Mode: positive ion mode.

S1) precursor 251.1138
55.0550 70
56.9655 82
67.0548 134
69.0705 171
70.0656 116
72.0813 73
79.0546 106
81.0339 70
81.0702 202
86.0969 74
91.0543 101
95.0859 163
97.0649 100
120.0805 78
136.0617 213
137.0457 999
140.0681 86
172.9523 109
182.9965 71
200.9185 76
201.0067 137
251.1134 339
By mass alone: 120.0805 C8H10N+, 91.0543 C7H7+, 86.0969 C5H12N+, 81.0702 C6H9+, 72.0813 C4H10N+, 70.0656 C4H8N+, 69.0705 C5H9+, 67.0548 C5H7+, 55.0550 C4H7+. Candidate ion formulas, none certain: C11H15N4O3+ 0.42. Retention 1.9 min.

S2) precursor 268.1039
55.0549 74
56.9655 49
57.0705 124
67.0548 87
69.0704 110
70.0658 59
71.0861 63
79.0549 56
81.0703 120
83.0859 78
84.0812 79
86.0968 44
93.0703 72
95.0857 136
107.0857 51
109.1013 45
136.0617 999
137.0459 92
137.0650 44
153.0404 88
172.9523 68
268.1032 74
Likely Adenosine, Nc1ncnc2c1ncn2C1OC(CO)C(O)C1O or a close isomer (C10H13N5O4, [M+H]+). Estimated probability 0.82. Retention 1.9 min.
Ranked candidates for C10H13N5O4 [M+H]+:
Adenosine, Nc1ncnc2c1ncn2C1OC(CO)C(O)C1O: 48%
other: 52%
Peak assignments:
268.1032: precursor
153.0404: C5H5N4O2+ (C5H9NO2 lost)
137.0459: C5H5N4O+ (C5H9NO3 lost)
136.0617: C5H6N5+ (C5H8O4 lost)
95.0857: C7H11+ (C3H3N5O4 lost)
93.0703: C7H9+ (C3H5N5O4 lost)
84.0812: C5H10N+ (C5H4N4O4 lost)
83.0859: C6H11+ (C4H3N5O4 lost)
81.0703: C6H9+ (C4H5N5O4 lost)
79.0549: C6H7+ (C4H7N5O4 lost)
71.0861: C5H11+ (C5H3N5O4 lost)
70.0658: C4H8N+ (C6H6N4O4 lost)
69.0704: C5H9+ (C5H5N5O4 lost)
67.0548: C5H7+
57.0705: C4H9+
55.0549: C4H7+

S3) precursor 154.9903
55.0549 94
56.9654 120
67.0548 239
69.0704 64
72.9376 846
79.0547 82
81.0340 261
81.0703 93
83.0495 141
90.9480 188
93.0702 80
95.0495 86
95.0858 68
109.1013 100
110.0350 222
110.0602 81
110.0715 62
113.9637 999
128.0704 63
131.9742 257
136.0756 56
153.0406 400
Likely iron adduct ion: FeC4H7N2O+. Estimated probability 0.94. Retention 1.9 min.

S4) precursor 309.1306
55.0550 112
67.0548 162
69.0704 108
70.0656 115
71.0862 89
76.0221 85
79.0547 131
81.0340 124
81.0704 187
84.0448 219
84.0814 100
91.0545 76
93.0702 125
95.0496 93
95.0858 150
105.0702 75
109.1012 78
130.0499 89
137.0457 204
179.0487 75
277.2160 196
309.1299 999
Ion formula probably C12H17N6O4+. This ion alone may not settle the call. Estimated probability 0.88. Retention 1.9 min.
Peak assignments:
309.1299: precursor
137.0457: C5H5N4O+ (C7H12N2O3 lost)
130.0499: C5H8NO3+ (C7H9N5O lost)
109.1012: C8H13+
105.0702: C8H9+
95.0858: C7H11+
95.0496: C6H7O+
93.0702: C7H9+
91.0545: C7H7+
84.0814: C5H10N+
84.0448: C4H6NO+
81.0704: C6H9+
81.0340: C5H5O+
79.0547: C6H7+
71.0862: C5H11+
70.0656: C4H8N+
69.0704: C5H9+
67.0548: C5H7+
55.0550: C4H7+

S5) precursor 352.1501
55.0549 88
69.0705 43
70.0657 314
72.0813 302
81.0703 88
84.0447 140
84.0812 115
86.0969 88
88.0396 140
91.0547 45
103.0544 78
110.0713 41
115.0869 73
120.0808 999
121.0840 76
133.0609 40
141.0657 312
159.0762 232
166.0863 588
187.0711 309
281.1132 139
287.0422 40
Tentatively Ala-Asp-Phe, CC(N)C(=O)NC(CC(=O)O)C(=O)NC(Cc1ccccc1)C(=O)O or a related isomer (C16H21N3O6, [M+H]+). Estimated probability 0.65. Retention 1.9 min.
Ranked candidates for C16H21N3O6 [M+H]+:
Ala-Asp-Phe, CC(N)C(=O)NC(CC(=O)O)C(=O)NC(Cc1ccccc1)C(=O)O: 65%
other: 35%
Peak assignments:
281.1132: C13H17N2O5+ (C3H5NO lost)
187.0711: C7H11N2O4+ (C9H11NO2 lost)
166.0863: C9H12NO2+ (C7H10N2O4 lost)
159.0762: C6H11N2O3+ (C10H11NO3 lost)
141.0657: C6H9N2O2+
133.0609: C4H9N2O3+
120.0808: C8H10N+
115.0869: C5H11N2O+
110.0713: C5H8N3+
103.0544: C8H7+
91.0547: C7H7+
88.0396: C3H6NO2+
86.0969: C5H12N+
84.0812: C5H10N+
84.0447: C4H6NO+
81.0703: C6H9+
72.0813: C4H10N+
70.0657: C4H8N+
69.0705: C5H9+
55.0549: C4H7+

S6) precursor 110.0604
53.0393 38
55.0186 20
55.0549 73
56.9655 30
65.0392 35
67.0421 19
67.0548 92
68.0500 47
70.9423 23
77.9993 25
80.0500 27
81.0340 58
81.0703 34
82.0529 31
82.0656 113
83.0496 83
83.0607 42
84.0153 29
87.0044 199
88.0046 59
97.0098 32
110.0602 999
Ion C6H8NO+, likely [M+H]+ of C6H7NO; structure open. This scan alone may not settle the call. Estimated probability 0.84. Retention 1.9 min.
Ranked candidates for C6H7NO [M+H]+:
2-aminophenol, Nc1ccccc1O: 5%
2-methyl-4-oxopent-2-enenitrile, CC(=O)C=C(C)C#N: 4%
3-oxocyclopentanecarbonitrile, N#CC1CCC(=O)C1: 3%
other: 88%
Peak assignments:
110.0602: precursor
83.0496: C5H7O+ (HCN lost)
82.0656: C5H8N+ (CO lost)
81.0340: C5H5O+ (CH3N lost)
80.0500: C5H6N+ (CH2O lost)
68.0500: C4H6N+ (C2H2O lost)
67.0548: C5H7+ (HNCO lost)
65.0392: C5H5+ (CH3NO lost)
55.0549: C4H7+ (C2HNO lost)
55.0186: C3H3O+ (C3H5N lost)
53.0393: C4H5+ (C2H3NO lost)

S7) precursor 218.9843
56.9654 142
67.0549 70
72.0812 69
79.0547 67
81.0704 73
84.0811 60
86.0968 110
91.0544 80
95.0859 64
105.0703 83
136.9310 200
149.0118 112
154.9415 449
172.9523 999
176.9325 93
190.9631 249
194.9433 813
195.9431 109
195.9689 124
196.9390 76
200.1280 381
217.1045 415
Not annotated. Retention 1.9 min.

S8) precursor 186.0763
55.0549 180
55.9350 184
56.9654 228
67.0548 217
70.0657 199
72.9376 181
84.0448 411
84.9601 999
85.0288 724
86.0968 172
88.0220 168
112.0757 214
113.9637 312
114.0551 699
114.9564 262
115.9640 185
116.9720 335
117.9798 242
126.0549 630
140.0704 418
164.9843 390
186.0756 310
Ion formula probably C8H12NO4+. Estimated probability 0.67. Retention 1.9 min.
Peak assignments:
186.0756: precursor
140.0704: C7H10NO2+ (CH2O2 lost)
126.0549: C6H8NO2+ (C2H4O2 lost)
114.0551: C5H8NO2+ (C3H4O2 lost)
112.0757: C6H10NO+ (C2H2O3 lost)
86.0968: C5H12N+ (C3O4 lost)
85.0288: C4H5O2+ (C4H7NO2 lost)
84.0448: C4H6NO+ (C4H6O3 lost)
70.0657: C4H8N+ (C4H4O4 lost)
67.0548: C5H7+ (C3H5NO4 lost)
55.0549: C4H7+ (C4H5NO4 lost)

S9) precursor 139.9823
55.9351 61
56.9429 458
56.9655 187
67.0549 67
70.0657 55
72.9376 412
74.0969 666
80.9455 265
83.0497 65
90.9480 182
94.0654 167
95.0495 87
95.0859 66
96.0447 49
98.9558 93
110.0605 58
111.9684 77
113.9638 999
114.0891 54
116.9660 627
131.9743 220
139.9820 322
Likely inorganic or metal-containing ion. Estimated probability 0.80. Retention 1.9 min.

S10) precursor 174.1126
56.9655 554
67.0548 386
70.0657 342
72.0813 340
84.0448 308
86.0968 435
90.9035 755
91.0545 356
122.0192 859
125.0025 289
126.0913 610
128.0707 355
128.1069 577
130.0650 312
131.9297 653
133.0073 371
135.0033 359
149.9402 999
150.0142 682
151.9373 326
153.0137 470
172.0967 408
Ion formula probably C8H16NO3+. This scan alone may not settle the call. Some main peaks are unassigned, so the spectrum may be mixed. Retention 1.9 min.

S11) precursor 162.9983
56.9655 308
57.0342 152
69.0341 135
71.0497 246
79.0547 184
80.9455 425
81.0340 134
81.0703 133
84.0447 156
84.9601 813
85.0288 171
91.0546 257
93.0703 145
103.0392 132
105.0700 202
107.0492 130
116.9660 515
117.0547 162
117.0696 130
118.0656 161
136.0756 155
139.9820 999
Likely inorganic or metal-containing ion. This scan alone may not settle the call. Estimated probability 0.78. Retention 2.0 min.

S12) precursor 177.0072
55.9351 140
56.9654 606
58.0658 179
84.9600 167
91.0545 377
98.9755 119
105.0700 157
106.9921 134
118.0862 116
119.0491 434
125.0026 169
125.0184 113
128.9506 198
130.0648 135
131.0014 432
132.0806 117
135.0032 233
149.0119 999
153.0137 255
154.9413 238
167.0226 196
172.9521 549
Likely iron adduct ion: FeC2H9N4O2+. Estimated probability 0.94. Retention 2.0 min.

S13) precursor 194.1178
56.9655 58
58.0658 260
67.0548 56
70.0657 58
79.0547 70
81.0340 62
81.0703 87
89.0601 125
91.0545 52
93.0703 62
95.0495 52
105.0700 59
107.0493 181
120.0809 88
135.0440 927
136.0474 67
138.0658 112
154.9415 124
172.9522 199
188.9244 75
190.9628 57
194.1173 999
Ion C11H16NO2+, likely [M+H]+ of C11H15NO2; structure open. Estimated probability 0.74. Retention 2.0 min.
Peak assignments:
194.1173: precursor
135.0440: C8H7O2+ (C3H9N lost)
120.0809: C8H10N+ (C3H6O2 lost)
107.0493: C7H7O+ (C4H9NO lost)
105.0700: C8H9+ (C3H7NO2 lost)
95.0495: C6H7O+ (C5H9NO lost)
93.0703: C7H9+ (C4H7NO2 lost)
91.0545: C7H7+ (C4H9NO2 lost)
81.0703: C6H9+ (C5H7NO2 lost)
81.0340: C5H5O+ (C6H11NO lost)
79.0547: C6H7+ (C5H9NO2 lost)
70.0657: C4H8N+ (C7H8O2 lost)
67.0548: C5H7+ (C6H9NO2 lost)
58.0658: C3H8N+ (C8H8O2 lost)

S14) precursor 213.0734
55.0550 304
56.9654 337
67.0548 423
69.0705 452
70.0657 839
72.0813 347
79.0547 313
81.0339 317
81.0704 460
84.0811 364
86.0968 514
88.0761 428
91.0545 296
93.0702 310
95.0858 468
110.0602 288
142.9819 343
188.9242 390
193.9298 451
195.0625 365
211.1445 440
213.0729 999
Neutral losses: H2O to 195.0625. By mass alone: 110.0602 C6H8NO+, 81.0704 C6H9+, 70.0657 C4H8N+, 69.0705 C5H9+, 67.0548 C5H7+, 55.0550 C4H7+. Possible markers: 70.0657 (proline immonium). Retention 2.0 min.

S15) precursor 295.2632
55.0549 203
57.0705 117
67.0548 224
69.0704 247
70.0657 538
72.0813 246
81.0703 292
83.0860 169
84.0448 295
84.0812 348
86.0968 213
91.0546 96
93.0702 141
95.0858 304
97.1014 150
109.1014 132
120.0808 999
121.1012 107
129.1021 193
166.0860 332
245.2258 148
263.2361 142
By mass alone: 121.1012 C9H13+, 109.1014 C8H13+, 97.1014 C7H13+, 95.0858 C7H11+, 93.0702 C7H9+, 91.0546 C7H7+, 86.0968 C5H12N+, 84.0812 C5H10N+, 84.0448 C4H6NO+, 83.0860 C6H11+, 81.0703 C6H9+, 72.0813 C4H10N+, 70.0657 C4H8N+, 69.0704 C5H9+, 67.0548 C5H7+, 57.0705 C4H9+, 55.0549 C4H7+. Possible markers: 86.0968 (leucine or isoleucine immonium), 84.0812 (lysine or pipecolate immonium), 84.0448 (glutamate or glutamine fragment). Retention 2.0 min.

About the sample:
Species: Mus musculus
Instrument: Q Exactive Plus
Strain: C3H/HeJ
Method: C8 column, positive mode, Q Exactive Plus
Health: acute Chagas disease
Treatment: infected, benznidazole
Material: oesophagus
Time: 17 days after infection
Dataset: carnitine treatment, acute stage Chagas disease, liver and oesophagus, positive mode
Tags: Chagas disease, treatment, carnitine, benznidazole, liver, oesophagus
